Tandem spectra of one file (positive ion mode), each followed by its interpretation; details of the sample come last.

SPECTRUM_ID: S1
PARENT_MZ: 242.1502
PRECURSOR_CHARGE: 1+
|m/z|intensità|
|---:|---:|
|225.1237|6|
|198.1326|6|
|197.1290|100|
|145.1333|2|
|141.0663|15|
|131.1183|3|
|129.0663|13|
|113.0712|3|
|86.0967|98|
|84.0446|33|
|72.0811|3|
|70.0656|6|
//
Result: [M+H]+ of C11H19N3O3; a weak lead is CC(C)CC1NC(=O)C(CCC(N)=O)NC1=O or something close to it. Likely class: Carboxylic acids and derivatives. (p = 0.51). Observed at 1.5 min.
Peaks:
225.1237: C11H17N2O3+ loss of NH3
197.1290: C10H17N2O2+ loss of CH3NO
141.0663: C6H9N2O2+ loss of C5H11NO
129.0663: C5H9N2O2+ loss of C6H11NO
86.0967: C5H12N+ loss of C6H8N2O3
84.0446: C4H6NO+ loss of C7H14N2O2
70.0656: C4H8N+ loss of C7H12N2O3
Ranked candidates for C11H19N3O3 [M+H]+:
CC(C)CC1NC(=O)C(CCC(N)=O)NC1=O (0.51)
CC(C)CC(NC(=O)C1CCC(=O)N1)C(N)=O (0.14)
other (0.35)

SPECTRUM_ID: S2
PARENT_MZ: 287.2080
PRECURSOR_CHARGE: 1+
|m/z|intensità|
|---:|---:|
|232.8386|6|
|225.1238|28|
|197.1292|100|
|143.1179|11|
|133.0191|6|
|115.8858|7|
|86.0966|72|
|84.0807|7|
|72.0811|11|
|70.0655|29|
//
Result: Formula candidates: C13H27N4O3+ 0.78. Top candidate: [M+H]+ of C13H26N4O3. If C13H27N4O3+: assigned ions: 197.1292 C10H17N2O2+, 143.1179 C7H15N2O+, 86.0966 C5H12N+, 84.0807 C5H10N+, 72.0811 C4H10N+, 70.0655 C4H8N+. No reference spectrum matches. Observed at 1.5 min.

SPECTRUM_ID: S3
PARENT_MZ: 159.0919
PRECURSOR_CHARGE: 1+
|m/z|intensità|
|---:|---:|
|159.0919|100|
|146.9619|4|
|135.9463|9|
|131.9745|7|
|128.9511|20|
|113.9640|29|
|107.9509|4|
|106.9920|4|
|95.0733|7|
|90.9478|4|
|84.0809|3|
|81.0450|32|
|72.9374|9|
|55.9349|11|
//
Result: Likely formula C10H10N2 ([M+H]+, ion C10H11N2+). Observed at 1.6 min.

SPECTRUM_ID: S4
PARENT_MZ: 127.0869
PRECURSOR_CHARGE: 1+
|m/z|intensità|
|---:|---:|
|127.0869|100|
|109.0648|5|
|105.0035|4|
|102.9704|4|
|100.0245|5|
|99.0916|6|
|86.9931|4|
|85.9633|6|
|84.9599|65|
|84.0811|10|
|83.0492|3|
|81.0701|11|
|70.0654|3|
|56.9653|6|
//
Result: Ion formula probably C6H11N2O+. Observed at 1.7 min.

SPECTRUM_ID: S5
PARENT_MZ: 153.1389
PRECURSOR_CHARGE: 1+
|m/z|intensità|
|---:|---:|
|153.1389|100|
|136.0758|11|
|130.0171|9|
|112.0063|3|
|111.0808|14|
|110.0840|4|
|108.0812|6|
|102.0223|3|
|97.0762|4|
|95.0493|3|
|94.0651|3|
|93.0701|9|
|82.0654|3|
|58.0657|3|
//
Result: Ion formula C9H17N2+; adduct and structure open. Observed at 1.7 min.

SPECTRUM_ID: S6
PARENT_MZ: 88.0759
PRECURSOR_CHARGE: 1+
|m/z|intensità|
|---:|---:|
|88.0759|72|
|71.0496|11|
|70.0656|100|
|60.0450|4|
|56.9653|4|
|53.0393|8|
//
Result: Likely formula C4H9NO ([M+H]+, ion C4H10NO+). This scan alone may not settle the call. (p = 0.89). Observed at 1.7 min.
Peaks:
88.0759: precursor
71.0496: C4H7O+ loss of NH3
70.0656: C4H8N+ loss of H2O
53.0393: C4H5+ loss of H2O + NH3
Ranked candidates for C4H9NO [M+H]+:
3-iminobutan-2-ol, CC(=N)C(C)O (0.12)
4-iminobutan-2-ol, CC(O)CC=N (0.07)
4-iminobutan-1-ol, N=CCCCO (0.05)
other (0.76)

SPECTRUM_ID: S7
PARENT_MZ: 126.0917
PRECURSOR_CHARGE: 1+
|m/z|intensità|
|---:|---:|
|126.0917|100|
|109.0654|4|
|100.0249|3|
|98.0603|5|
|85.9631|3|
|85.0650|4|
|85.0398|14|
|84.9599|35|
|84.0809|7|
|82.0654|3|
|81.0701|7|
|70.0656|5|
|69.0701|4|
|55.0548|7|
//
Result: Ion formula probably C7H12NO+. Observed at 1.8 min.

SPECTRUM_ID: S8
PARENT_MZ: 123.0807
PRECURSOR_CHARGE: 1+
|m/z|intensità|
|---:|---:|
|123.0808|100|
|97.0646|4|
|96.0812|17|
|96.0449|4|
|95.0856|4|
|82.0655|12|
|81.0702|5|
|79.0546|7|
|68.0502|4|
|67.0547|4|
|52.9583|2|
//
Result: Likely formula C8H10O ([M+H]+, ion C8H11O+). Observed at 1.8 min.

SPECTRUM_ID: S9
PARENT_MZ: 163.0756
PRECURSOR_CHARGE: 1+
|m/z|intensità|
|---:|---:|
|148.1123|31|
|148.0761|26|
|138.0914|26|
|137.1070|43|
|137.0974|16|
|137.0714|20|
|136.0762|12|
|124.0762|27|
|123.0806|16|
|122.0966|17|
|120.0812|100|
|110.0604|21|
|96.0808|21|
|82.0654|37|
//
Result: Low-mass fragments fit 123.0806 C8H11O+, 82.0654 C5H8N+. Formula: undetermined. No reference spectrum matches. Observed at 1.9 min.

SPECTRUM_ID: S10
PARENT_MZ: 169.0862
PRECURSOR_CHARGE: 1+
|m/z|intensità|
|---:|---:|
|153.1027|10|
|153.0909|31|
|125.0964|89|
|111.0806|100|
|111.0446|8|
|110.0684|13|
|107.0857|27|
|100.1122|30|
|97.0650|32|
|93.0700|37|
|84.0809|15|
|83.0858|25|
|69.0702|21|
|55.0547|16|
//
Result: Neutral losses: CO2 to 125.0964, C3H2O3 to 83.0858. Low-mass fragments fit 125.0964 C8H13O+, 111.0806 C7H11O+, 111.0446 C6H7O2+, 107.0857 C8H11+, 97.0650 C6H9O+, 93.0700 C7H9+, 83.0858 C6H11+, 69.0702 C5H9+, 55.0547 C4H7+. Formula: undetermined. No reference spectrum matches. Observed at 1.9 min.

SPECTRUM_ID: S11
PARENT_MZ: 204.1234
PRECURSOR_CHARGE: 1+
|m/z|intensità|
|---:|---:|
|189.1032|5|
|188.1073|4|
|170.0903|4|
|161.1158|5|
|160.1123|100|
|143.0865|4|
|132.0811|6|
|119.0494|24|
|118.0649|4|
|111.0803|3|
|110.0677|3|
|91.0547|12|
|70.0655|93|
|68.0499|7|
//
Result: Ion formula C9H18NO4+; adduct and structure open. This scan alone may not settle the call. (p = 0.97). Observed at 1.9 min.
Peaks:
119.0494: C8H7O+ loss of CH11NO3
91.0547: C7H7+ loss of C2H11NO4

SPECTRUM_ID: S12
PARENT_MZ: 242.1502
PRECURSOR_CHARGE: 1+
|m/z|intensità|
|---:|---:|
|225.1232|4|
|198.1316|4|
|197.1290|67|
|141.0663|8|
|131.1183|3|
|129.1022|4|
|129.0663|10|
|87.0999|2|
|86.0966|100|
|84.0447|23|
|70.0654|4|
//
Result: [M+H]+ of C11H19N3O3; a weak lead is CC(C)CC1NC(=O)C(CCC(N)=O)NC1=O or something close to it. (p = 0.51). Observed at 1.9 min.
Peaks:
197.1290: C10H17N2O2+ loss of CH3NO
141.0663: C6H9N2O2+ loss of C5H11NO
129.0663: C5H9N2O2+ loss of C6H11NO
86.0966: C5H12N+ loss of C6H8N2O3
84.0447: C4H6NO+ loss of C7H14N2O2
Ranked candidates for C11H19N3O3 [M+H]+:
CC(C)CC1NC(=O)C(CCC(N)=O)NC1=O (0.51)
CC(C)CC(NC(=O)C1CCC(=O)N1)C(N)=O (0.14)
other (0.35)

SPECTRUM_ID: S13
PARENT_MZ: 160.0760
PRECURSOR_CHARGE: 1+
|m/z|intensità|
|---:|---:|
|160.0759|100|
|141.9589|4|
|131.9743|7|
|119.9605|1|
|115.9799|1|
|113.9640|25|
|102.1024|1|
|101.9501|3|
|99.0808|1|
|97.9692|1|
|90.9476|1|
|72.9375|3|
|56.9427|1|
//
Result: Ion formula probably C10H10NO+. This scan alone may not settle the call. Observed at 1.9 min.

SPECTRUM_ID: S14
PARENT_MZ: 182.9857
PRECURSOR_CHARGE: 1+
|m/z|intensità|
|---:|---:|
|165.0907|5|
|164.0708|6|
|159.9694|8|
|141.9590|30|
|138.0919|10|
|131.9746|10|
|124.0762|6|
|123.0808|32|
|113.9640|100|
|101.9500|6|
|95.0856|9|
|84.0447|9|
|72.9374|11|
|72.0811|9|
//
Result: Likely iron adduct ion: FeC5H7N2O2+. (p = 0.70). Observed at 2.0 min.

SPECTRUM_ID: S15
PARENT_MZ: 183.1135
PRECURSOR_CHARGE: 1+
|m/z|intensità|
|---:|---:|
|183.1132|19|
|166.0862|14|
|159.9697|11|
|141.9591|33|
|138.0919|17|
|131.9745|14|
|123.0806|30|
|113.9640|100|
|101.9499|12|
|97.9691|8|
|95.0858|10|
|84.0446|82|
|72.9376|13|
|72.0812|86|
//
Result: Ion formula probably C9H15N2O2+. This scan alone may not settle the call. (p = 0.79). Observed at 2.0 min.
Peaks:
183.1132: precursor
166.0862: C9H12NO2+ loss of NH3
138.0919: C8H12NO+ loss of CH3NO
123.0806: C8H11O+ loss of CH4N2O
95.0858: C7H11+ loss of C2H4N2O2
84.0446: C4H6NO+ loss of C5H9NO
72.0812: C4H10N+ loss of C5H5NO2

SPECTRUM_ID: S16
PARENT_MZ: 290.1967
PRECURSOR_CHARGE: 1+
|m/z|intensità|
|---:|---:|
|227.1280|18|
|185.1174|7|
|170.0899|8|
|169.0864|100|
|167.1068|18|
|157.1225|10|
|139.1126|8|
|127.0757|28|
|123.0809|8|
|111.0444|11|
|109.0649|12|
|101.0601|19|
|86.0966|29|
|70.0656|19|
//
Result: Ion formula probably C14H28NO5+. (p = 0.55). Observed at 2.0 min.
Peaks:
227.1280: C12H19O4+ loss of C2H9NO
185.1174: C10H17O3+ loss of C4H11NO2
157.1225: C9H17O2+ loss of C5H11NO3
139.1126: C9H15O+ loss of C5H13NO4
127.0757: C7H11O2+ loss of C7H17NO3
123.0809: C8H11O+ loss of C6H17NO4
111.0444: C6H7O2+ loss of C8H21NO3
109.0649: C7H9O+ loss of C7H19NO4
101.0601: C5H9O2+ loss of C9H19NO3

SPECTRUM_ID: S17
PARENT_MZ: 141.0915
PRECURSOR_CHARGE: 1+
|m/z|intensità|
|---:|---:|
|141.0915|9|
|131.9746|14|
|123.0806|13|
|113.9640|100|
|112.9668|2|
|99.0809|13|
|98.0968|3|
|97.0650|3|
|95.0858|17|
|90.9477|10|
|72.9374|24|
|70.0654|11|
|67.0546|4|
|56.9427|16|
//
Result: Neutral losses: H2O to 123.0806, C2H2O to 99.0809, CH2O2 to 95.0858. Low-mass fragments fit 123.0806 C8H11O+, 99.0809 C6H11O+, 95.0858 C7H11+, 70.0654 C4H8N+. Formula: undetermined. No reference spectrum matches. Observed at 2.1 min.

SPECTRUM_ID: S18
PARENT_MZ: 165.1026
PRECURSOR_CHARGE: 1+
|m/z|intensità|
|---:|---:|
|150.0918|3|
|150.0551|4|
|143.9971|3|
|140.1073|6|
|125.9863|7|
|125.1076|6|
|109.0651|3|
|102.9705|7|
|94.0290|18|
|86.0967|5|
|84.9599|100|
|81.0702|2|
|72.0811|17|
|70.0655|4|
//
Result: Ion formula probably C9H13N2O+. Much of the strong signal is not assigned to this ion. Observed at 2.1 min.

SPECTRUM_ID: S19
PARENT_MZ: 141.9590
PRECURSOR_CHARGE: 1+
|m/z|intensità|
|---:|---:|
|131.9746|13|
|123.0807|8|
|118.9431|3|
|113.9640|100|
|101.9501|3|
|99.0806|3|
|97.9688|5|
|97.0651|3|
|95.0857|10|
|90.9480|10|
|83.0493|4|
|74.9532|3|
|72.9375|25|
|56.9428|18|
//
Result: Likely iron adduct ion: FeC3H4NO2+. (p = 0.97). Observed at 2.2 min.

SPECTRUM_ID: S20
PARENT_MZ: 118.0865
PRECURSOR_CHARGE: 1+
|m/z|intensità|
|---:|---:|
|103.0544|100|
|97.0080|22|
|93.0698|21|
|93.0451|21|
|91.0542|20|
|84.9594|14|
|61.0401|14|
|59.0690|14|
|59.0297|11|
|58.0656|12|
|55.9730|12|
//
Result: Ion formula probably C5H12NO2+. This scan alone may not settle the call. Much of the strong signal is not assigned to this ion. Observed at 2.2 min.

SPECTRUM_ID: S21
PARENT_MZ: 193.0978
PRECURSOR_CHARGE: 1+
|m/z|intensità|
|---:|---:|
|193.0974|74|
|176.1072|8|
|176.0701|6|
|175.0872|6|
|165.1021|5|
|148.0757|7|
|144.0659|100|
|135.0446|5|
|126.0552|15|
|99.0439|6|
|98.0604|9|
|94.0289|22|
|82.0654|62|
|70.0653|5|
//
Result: Ion formula probably C10H13N2O2+. Observed at 2.2 min.

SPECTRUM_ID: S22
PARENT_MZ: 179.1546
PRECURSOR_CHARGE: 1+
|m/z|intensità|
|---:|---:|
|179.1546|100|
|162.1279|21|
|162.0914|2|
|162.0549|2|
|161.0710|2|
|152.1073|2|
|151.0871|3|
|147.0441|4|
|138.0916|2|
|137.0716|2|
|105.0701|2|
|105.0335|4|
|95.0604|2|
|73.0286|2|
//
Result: Ion formula probably C11H19N2+. (p = 0.77). Observed at 2.2 min.
Peaks:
179.1546: precursor
162.1279: C11H16N+ loss of NH3
105.0701: C8H9+ loss of C3H10N2
95.0604: C5H7N2+ loss of C6H12

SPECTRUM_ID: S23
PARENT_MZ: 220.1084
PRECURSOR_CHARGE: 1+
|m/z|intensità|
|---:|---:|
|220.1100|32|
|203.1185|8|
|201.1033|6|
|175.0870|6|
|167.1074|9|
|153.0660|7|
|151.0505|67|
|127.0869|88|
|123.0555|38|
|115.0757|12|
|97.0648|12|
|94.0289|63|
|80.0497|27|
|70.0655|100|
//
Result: Likely formula C11H13N3O2 ([M+H]+, ion C11H14N3O2+). Likely class: Carboxylic acids and derivatives. (p = 0.86). Observed at 2.3 min.
Peaks:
220.1100: precursor
175.0870: C10H11N2O+ loss of CH3NO
153.0660: C7H9N2O2+ loss of C4H5N
151.0505: C7H7N2O2+ loss of C4H7N
127.0869: C6H11N2O+ loss of C5H3NO
123.0555: C6H7N2O+ loss of C5H7NO
115.0757: C6H11O2+ loss of C5H3N3
97.0648: C6H9O+ loss of C5H5N3O
94.0289: C5H4NO+ loss of C6H10N2O
80.0497: C5H6N+ loss of C6H8N2O2
70.0655: C4H8N+ loss of C7H6N2O2
Ranked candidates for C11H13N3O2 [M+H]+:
O=C(c1ccc[nH]1)N1CC(=O)N(C2CC2)C1 (in silico) (0.13)
other (0.87)

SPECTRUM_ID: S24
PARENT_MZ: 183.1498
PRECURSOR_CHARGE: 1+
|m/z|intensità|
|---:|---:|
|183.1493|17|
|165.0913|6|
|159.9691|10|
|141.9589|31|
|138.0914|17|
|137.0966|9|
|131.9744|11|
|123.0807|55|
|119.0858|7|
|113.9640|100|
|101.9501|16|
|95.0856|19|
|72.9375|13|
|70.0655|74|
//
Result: Ion formula probably C10H19N2O+. Observed at 2.3 min.

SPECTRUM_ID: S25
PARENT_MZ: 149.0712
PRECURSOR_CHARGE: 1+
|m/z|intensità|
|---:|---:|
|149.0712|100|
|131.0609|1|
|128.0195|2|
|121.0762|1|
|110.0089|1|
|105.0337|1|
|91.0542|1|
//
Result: Likely formula C8H8N2O ([M+H]+, ion C8H9N2O+). (p = 0.88). Observed at 2.3 min.
Peaks:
149.0712: precursor
131.0609: C8H7N2+ loss of H2O
121.0762: C7H9N2+ loss of CO
105.0337: C7H5O+ loss of CH4N2
91.0542: C7H7+ loss of CH2N2O

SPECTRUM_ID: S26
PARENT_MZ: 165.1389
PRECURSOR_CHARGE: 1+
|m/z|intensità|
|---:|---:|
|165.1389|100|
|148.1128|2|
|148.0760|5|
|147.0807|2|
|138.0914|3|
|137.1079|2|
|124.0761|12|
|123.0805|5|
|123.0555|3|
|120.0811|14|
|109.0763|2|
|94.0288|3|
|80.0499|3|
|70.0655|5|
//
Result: Ion formula probably C10H17N2+. (p = 0.88). Observed at 2.3 min.
Peaks:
165.1389: precursor
148.1128: C10H14N+ loss of NH3
137.1079: C8H13N2+ loss of C2H4
120.0811: C8H10N+ loss of C2H7N
109.0763: C6H9N2+ loss of C4H8
80.0499: C5H6N+ loss of C5H11N
70.0655: C4H8N+ loss of C6H9N

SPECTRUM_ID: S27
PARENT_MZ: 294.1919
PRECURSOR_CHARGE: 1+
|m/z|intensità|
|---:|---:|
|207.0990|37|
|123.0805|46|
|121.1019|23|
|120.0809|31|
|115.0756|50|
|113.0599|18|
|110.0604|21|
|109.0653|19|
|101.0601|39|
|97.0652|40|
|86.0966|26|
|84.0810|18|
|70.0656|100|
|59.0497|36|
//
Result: Ion formula probably C13H28NO6+. This scan alone may not settle the call. (p = 0.84). Observed at 2.3 min.
Peaks:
123.0805: C8H11O+ loss of C5H17NO5
121.1019: C9H13+ loss of C4H15NO6
115.0756: C6H11O2+ loss of C7H17NO4
113.0599: C6H9O2+ loss of C7H19NO4
109.0653: C7H9O+ loss of C6H19NO5
101.0601: C5H9O2+ loss of C8H19NO4
97.0652: C6H9O+ loss of C7H19NO5
59.0497: C3H7O+

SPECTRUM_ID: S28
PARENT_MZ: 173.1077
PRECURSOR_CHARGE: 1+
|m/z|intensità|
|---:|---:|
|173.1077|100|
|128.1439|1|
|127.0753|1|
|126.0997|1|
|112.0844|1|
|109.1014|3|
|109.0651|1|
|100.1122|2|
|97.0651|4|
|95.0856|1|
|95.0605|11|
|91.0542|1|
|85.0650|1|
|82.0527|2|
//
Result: Ion formula C11H13N2+; adduct and structure open. Observed at 2.3 min.

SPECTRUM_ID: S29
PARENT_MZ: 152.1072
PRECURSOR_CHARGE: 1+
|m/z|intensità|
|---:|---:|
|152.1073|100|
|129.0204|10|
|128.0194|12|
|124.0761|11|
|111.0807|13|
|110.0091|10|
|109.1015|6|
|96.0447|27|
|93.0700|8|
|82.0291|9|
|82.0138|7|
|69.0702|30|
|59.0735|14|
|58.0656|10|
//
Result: Ion formula probably C9H14NO+. (p = 0.88). Observed at 2.4 min.
Peaks:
152.1073: precursor
124.0761: C7H10NO+ loss of C2H4
111.0807: C7H11O+ loss of C2H3N
109.1015: C8H13+ loss of HNCO
96.0447: C5H6NO+ loss of C4H8
93.0700: C7H9+ loss of C2H5NO
82.0291: C4H4NO+ loss of C5H10
69.0702: C5H9+ loss of C4H5NO
58.0656: C3H8N+ loss of C6H6O

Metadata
Organism or sample type: Homo sapiens
Instrument: Q Exactive
Preparation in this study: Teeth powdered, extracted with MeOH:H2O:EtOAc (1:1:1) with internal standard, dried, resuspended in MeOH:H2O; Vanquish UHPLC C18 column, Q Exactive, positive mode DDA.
Treatment: hydrogen peroxide bleaching
Method: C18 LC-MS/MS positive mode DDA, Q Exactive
Material: tooth crown (enamel and dentin)
Dataset: phase 3 300 human teeth samples
Tags: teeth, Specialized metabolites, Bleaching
